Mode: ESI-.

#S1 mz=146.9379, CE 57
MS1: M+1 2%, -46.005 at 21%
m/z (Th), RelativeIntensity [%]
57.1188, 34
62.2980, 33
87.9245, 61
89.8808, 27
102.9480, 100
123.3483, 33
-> Likely iron adduct ion: FeC2H3O4-. A better scan would help confirm this. Retention time: 191 s.

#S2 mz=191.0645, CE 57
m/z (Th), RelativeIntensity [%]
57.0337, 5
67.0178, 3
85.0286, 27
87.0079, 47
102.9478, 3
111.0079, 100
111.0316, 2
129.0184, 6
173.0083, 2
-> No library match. Formula: undetermined. Fragments with one fitting formula: 87.0079 C3H3O3-, 57.0337 C3H5O-. The spectrum may be mixed. Retention time: 191 s.

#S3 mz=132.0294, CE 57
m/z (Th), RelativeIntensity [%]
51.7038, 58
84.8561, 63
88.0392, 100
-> The ion is C4H6NO4-. A better scan would help confirm this. Much of the strong signal is not assigned to this ion. Retention time: 191 s.

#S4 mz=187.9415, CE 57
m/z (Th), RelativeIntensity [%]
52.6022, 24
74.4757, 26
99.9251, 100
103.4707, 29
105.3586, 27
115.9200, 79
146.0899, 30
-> Likely inorganic or metal-containing ion. A better scan would help confirm this. Retention time: 192 s.

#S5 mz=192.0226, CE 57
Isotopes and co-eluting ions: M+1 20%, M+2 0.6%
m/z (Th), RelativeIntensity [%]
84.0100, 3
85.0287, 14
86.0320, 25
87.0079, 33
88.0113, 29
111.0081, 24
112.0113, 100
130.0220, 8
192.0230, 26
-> The ion is C6H7O7-. The selected precursor is its M+1 isotope peak. Retention time: 192 s.

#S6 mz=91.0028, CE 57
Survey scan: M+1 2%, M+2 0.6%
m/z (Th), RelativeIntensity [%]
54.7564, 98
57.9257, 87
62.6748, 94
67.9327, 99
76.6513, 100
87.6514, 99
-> Tentative composition C2H3O4-. May be an in-source fragment. Much of the strong signal is not assigned to this ion. Retention time: 192 s.

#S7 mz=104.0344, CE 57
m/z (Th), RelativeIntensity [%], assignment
60.4825, 54, 
63.0209, 50, 
69.6491, 46, 
72.0080, 50, C2H2NO2- (CH4O lost)
74.0237, 100, C2H4NO2- (CH2O lost)
-> C3H6NO3-; most likely C3H7NO3 as [M-H]-. No structure assigned. Retention time: 192 s.
Structure candidates for C3H7NO3 [M-H]-, most likely first: 0.16 SERINE, NC(CO)C(=O)O; 0.03 2,3-dihydroxypropanamide, NC(=O)C(O)CO; 0.81 something else

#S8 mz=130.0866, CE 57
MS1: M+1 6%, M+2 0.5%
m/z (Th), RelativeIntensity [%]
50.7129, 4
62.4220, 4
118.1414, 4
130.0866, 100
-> Tentative composition C6H12NO2-. A better scan would help confirm this. Retention time: 193 s.

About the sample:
Acquired on: Thermo Q Exactive HF hybrid Orbitrap
Study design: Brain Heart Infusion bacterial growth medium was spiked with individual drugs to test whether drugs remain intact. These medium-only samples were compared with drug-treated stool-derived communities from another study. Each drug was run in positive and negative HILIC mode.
Sample: treatment: Clotrimazole; material: bacterial growth medium; dose: 20 µM; run type: medium control; medium: Brain Heart Infusion
Title: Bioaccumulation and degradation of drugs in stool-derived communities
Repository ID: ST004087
